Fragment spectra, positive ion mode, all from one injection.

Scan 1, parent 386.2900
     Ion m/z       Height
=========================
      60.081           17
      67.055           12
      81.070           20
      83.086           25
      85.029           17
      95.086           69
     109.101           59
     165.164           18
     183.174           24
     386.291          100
C21H40NO5+; most likely C21H39NO5 as [M+H]+. No structure assigned. Estimated probability 0.83. Eluted at 5.1 min.
Peak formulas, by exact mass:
  386.291: C21H40NO5+ precursor
  183.174: C12H23O+
  165.164: C12H21+
  109.101: C8H13+
  95.086: C7H11+
  85.029: C4H5O2+
  83.086: C6H11+
  81.070: C6H9+
  67.055: C5H7+
  60.081: C3H10N+

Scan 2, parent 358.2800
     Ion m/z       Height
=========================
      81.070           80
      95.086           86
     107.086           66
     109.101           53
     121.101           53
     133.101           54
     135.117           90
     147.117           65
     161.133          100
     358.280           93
Small ions: 147.117 C11H15+, 135.117 C10H15+, 133.101 C10H13+, 121.101 C9H13+, 109.101 C8H13+, 107.086 C8H11+, 95.086 C7H11+, 81.070 C6H9+. Eluted at 5.1 min.

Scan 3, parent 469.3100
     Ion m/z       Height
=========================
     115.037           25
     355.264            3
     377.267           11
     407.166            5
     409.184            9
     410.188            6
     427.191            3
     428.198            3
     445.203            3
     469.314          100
Unknown. Eluted at 5.1 min.

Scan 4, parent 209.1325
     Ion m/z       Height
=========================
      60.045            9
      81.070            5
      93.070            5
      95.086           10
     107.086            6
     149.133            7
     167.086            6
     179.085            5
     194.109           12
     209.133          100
Best ion formula, uncertain: C16H17+. Estimated probability 0.85. Eluted at 5.1 min.
Peak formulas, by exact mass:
  209.133: C16H17+ precursor
  194.109: C15H14+•
  179.085: C14H11+ (loss of C2H6)
  167.086: C13H11+ (loss of C3H6)
  107.086: C8H11+
  95.086: C7H11+
  93.070: C7H9+
  81.070: C6H9+

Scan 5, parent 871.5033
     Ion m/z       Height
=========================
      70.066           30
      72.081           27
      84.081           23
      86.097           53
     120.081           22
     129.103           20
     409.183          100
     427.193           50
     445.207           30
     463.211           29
Small ions: 120.081 C8H10N+, 86.097 C5H12N+, 84.081 C5H10N+, 72.081 C4H10N+, 70.066 C4H8N+. Often a marker: 120.081 (phenylalanine immonium), 86.097 (leucine or isoleucine immonium), 84.081 (lysine or pipecolate immonium); isomers are possible. Eluted at 5.1 min.

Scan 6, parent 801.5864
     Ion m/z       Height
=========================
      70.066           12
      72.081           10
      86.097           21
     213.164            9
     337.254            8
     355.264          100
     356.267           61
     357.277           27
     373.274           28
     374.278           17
Small ions: 86.097 C5H12N+, 72.081 C4H10N+, 70.066 C4H8N+. Often a marker: 86.097 (leucine or isoleucine immonium); isomers are possible. Eluted at 5.1 min.

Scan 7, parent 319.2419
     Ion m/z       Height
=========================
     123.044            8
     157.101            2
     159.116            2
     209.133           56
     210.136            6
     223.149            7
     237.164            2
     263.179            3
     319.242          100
Best ion formula, uncertain: C24H31+. Estimated probability 0.69. Eluted at 5.1 min.
Peak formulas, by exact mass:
  319.242: C24H31+ precursor
  263.179: C20H23+ (loss of C4H8)
  223.149: C17H19+ (loss of C7H12)
  209.133: C16H17+

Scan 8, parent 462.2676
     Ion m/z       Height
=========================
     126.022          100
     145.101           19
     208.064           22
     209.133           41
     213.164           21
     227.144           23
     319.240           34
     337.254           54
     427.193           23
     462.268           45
Best ion formula, uncertain: C26H40NO4S+. Estimated probability 0.64. Eluted at 5.2 min.
Peak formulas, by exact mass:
  462.268: C26H40NO4S+ precursor
  337.254: C24H33O+
  227.144: C16H19O+
  213.164: C16H21+
  209.133: C16H17+
  208.064: C7H14NO4S+
  145.101: C11H13+
  126.022: C2H8NO3S+

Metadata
Organism: Mus musculus
Mass spectrometer: Q Exactive
Study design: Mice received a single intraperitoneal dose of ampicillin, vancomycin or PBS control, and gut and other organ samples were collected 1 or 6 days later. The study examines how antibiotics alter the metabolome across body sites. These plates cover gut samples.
Material: ileum
Method: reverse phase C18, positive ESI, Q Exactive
Extract: methanol-water (1:1)
Study: ABX 3D Mouse Plates 1-16
Accession: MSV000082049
